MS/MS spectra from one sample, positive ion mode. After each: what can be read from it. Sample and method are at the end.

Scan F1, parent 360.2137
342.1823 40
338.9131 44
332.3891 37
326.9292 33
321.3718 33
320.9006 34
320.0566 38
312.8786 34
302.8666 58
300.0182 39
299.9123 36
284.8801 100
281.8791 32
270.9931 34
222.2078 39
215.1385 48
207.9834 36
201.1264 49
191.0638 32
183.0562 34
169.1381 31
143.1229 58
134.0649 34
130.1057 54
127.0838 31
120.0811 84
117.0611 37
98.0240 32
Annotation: Best ion formula, uncertain: C16H30N3O6+. The call may need more than this one scan. Much of the strong signal is not assigned to this ion. RT = 3.3 min

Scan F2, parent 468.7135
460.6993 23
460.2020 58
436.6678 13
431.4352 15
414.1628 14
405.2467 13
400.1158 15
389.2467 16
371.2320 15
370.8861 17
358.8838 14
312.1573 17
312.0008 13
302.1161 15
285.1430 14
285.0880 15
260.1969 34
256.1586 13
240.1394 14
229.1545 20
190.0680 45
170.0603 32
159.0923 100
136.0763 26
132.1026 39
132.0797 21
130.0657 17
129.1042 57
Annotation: No confident formula. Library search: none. RT = 3.4 min

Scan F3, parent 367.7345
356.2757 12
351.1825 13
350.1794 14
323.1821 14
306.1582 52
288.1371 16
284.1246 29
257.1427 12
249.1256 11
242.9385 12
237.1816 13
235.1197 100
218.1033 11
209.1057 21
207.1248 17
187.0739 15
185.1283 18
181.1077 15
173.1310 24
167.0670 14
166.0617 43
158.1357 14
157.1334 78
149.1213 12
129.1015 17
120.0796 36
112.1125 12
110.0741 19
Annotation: No confident formula. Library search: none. RT = 3.4 min

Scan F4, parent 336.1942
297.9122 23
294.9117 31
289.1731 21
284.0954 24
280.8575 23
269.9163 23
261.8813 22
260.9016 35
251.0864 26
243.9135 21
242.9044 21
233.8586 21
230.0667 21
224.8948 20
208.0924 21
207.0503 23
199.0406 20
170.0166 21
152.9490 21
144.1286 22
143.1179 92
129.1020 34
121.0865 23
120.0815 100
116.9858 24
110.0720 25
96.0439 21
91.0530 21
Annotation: Best ion formula, uncertain: C17H26N3O4+. Much of the strong signal is not assigned to this ion. RT = 3.4 min

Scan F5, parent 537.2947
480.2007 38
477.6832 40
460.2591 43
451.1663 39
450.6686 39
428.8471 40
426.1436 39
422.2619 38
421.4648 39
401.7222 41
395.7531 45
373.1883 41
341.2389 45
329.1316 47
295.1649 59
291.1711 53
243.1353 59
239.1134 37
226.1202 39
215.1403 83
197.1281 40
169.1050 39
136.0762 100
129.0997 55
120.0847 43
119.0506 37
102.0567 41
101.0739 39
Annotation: Best ion formula, uncertain: C26H41N4O8+. RT = 3.5 min

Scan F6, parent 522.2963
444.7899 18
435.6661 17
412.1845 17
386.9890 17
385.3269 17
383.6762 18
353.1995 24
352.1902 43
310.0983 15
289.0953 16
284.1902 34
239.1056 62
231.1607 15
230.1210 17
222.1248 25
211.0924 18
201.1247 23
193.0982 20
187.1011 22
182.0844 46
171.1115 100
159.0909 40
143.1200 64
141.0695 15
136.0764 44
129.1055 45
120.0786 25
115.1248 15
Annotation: Best ion formula, uncertain: C25H40N5O7+. RT = 3.5 min.
Peaks: 412.1845 C17H26N5O7+ (loss of C8H14) | 353.1995 C19H29O6+ (loss of C6H11N5O) | 289.0953 C13H13N4O4+ | 284.1902 C18H24N2O+• | 239.1056 C14H13N3O+• | 222.1248 C11H16N3O2+ | 201.1247 C9H17N2O3+ | 193.0982 C10H13N2O2+ | 187.1011 C12H13NO+• | 182.0844 C12H10N2+• | 136.0764 C8H10NO+

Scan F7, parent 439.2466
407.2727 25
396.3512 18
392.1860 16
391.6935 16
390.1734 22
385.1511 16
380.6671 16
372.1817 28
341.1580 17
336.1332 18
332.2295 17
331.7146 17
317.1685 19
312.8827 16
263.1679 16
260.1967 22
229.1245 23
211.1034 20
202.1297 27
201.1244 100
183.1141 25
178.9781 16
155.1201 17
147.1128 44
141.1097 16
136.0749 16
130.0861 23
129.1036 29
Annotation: No confident formula. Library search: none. RT = 3.6 min

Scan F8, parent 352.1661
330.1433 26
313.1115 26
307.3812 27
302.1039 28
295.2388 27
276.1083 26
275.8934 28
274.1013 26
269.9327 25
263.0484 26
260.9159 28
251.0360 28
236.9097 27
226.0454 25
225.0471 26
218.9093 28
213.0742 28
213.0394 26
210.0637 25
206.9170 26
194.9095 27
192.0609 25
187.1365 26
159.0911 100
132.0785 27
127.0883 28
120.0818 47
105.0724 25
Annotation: The ion is C20H22N3O3+. A better scan would help confirm this. Much of the strong signal is not assigned to this ion. RT = 3.6 min

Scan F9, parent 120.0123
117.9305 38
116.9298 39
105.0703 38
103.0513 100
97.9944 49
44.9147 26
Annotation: Best ion formula, uncertain: C3H6NO2S+. Much of the strong signal is not assigned to this ion. RT = 3.8 min

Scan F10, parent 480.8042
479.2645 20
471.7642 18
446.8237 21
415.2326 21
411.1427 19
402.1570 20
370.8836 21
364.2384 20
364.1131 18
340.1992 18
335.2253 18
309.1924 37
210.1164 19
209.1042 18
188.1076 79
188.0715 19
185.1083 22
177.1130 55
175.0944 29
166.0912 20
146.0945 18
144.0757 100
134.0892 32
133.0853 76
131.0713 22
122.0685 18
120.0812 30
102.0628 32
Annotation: No confident formula. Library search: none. RT = 3.8 min

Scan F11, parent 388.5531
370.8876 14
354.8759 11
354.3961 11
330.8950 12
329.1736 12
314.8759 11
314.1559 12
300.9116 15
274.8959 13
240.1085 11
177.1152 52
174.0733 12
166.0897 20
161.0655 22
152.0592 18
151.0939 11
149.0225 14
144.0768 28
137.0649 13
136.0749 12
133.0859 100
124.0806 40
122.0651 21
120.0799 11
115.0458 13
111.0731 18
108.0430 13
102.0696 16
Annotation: No confident formula. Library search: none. RT = 3.9 min

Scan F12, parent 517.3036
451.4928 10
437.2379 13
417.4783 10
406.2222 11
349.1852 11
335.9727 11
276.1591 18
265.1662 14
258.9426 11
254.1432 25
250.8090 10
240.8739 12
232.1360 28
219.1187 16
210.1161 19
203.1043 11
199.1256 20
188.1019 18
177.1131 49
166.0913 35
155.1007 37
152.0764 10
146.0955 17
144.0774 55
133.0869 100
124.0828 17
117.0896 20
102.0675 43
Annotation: No confident formula. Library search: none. RT = 4.4 min

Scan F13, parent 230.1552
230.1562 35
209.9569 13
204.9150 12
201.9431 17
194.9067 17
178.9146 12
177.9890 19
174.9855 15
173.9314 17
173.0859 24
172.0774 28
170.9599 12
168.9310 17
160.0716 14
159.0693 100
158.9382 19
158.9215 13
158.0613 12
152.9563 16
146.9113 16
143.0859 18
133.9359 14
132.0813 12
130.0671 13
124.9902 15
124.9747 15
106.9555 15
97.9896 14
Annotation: C15H20NO+; most likely C15H19NO as [M+H]+. No structure assigned. Much of the strong signal is not assigned to this ion. RT = 4.7 min

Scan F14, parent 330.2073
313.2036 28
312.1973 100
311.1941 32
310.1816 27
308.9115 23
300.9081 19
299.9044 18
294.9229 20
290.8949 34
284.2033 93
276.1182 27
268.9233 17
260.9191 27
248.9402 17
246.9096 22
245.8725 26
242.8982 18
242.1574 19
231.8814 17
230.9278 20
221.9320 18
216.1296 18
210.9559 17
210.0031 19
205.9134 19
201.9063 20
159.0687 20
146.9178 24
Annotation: Best ion formula, uncertain: C20H28NO3+. A better scan would help confirm this. Much of the strong signal is not assigned to this ion. RT = 4.9 min

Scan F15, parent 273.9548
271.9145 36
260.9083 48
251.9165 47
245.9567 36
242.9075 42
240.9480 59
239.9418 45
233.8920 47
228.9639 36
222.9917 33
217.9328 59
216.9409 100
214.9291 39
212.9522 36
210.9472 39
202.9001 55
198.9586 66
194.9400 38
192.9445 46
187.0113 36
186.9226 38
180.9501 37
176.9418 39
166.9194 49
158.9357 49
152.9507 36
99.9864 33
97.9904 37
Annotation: Likely inorganic or metal-containing ion. RT = 4.9 min

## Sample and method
Species: Homo sapiens
Instrument: maXis
Preparation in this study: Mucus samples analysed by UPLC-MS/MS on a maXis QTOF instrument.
Material: sinus mucus
Study: CF sinusitis samples
